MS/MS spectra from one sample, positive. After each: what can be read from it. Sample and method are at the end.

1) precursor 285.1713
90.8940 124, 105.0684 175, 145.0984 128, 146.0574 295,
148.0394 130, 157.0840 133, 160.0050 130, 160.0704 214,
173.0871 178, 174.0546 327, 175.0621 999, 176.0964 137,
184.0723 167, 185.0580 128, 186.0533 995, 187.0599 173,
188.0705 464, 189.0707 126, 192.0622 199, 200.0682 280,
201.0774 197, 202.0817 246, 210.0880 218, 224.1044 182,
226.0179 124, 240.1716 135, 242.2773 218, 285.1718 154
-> Ranked ion formulas (unconfirmed): C16H21N4O+ (54% of fragment height). RT 7.4 min.

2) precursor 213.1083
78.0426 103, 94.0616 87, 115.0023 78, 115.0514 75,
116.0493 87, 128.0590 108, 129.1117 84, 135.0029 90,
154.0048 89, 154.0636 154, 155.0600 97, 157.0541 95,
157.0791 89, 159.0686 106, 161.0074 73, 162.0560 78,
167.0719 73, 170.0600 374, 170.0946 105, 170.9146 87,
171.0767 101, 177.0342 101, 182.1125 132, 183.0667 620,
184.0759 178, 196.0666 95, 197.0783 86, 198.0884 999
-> Not annotated. RT 4.0 min.

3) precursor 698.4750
184.0739 39, 298.2161 230, 299.2181 79, 300.2310 999 (C20H30NO+),
301.2339 167, 371.1519 33, 421.2324 41 (C20H38O7P+)
-> Best ion formula, uncertain: C38H69NO8P+. (p = 0.57). RT 7.0 min.

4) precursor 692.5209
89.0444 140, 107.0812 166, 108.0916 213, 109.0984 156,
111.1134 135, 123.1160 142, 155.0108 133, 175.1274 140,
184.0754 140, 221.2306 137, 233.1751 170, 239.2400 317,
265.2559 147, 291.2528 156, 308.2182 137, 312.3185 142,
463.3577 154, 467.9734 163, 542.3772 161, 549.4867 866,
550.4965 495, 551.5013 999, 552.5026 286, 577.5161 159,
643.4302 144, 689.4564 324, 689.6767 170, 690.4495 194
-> Best ion formula, uncertain: C37H75NO8P+. RT 10.5 min.

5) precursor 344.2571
104.0459 47, 130.0575 53, 133.0604 73, 146.0698 91,
155.0698 94, 158.0596 76 (C10H8NO+), 158.8103 65, 159.0664 466,
172.0725 173, 174.0447 85, 175.0585 83, 184.0727 94,
185.0821 67, 186.0938 162, 192.0456 70, 198.0929 76,
210.1013 68, 214.1198 71, 216.1199 68, 226.1165 74,
255.2278 49, 285.1909 61, 326.2473 999 (C22H32NO+ (H2O lost)), 327.2460 74,
328.2545 74, 333.0549 87, 342.2377 94, 344.2537 138
-> Best ion formula, uncertain: C22H34NO2+. (p = 0.57). RT 6.7 min.

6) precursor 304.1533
80.0361 109, 91.0562 107, 98.9710 139, 107.0275 139,
118.9930 131, 145.0505 113 (C6H9O4+), 156.0814 139 (C11H10N+), 158.0578 205,
159.0665 999 (C7H11O4+), 160.0693 302, 161.0779 115, 162.0523 109,
169.0768 127, 172.0735 650, 182.9921 152, 183.0716 144,
184.0770 211 (C12H10NO+), 185.0795 139 (C9H13O4+), 186.0219 117, 186.0901 197 (C12H12NO+),
200.1064 111 (C13H14NO+), 202.0853 119 (C12H12NO2+), 214.1196 115, 228.9862 125,
242.1536 351 (C16H20NO+ (CH2O3 lost)), 252.1281 113, 278.8049 129, 286.1462 193 (C17H20NO3+ (H2O lost))
-> Best ion formula, uncertain: C17H22NO4+. (p = 0.85). RT 4.4 min.

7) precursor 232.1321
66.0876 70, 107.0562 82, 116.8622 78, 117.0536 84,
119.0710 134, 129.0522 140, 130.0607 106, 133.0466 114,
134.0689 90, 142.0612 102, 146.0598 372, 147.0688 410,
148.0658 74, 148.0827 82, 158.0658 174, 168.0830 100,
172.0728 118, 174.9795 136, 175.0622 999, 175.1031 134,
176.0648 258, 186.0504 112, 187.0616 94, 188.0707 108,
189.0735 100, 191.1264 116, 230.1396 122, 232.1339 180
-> Ion C14H18NO2+, likely [M+H]+ of C14H17NO2; structure open. RT 10.7 min.

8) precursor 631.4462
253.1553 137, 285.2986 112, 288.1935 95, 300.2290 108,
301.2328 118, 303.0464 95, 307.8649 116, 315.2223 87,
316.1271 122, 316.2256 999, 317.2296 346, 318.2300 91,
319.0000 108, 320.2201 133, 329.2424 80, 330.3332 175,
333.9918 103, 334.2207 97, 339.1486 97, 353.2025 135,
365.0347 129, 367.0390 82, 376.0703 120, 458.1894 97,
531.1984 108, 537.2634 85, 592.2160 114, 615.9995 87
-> Best ion formula, uncertain: C40H59N2O4+. Another ion of the same compound would help confirm this. Some main peaks are unassigned, so the spectrum may be mixed. RT 7.0 min.

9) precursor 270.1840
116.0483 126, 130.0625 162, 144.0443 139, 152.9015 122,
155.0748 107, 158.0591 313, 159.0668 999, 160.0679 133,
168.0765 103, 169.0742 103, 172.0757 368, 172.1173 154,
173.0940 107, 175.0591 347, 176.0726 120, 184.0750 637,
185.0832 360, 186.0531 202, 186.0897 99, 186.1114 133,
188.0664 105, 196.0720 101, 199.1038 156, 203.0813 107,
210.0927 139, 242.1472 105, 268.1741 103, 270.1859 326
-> Ranked ion formulas (unconfirmed): C18H24NO+ (46% of fragment height). The first would be C18H23NO as [M+H]+. Assuming C18H24NO+: peaks explained: 184.0750 C12H10NO+, 172.0757 C11H10NO+, 158.0591 C10H8NO+, 144.0443 C9H6NO+, 116.0483 C8H6N+. RT 7.1 min.

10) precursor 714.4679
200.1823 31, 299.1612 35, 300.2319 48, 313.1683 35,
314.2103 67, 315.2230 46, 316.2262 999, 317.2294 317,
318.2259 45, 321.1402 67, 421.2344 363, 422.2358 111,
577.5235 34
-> Ranked ion formulas (unconfirmed): C38H69NO9P+ (85% of fragment height). RT 7.1 min.

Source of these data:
Organism listed for the study: Homo sapiens
Acquired on: maXis
Preparation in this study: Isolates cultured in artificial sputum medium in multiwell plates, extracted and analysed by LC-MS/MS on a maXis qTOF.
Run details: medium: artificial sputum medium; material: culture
Title: CF Strains ASM Media
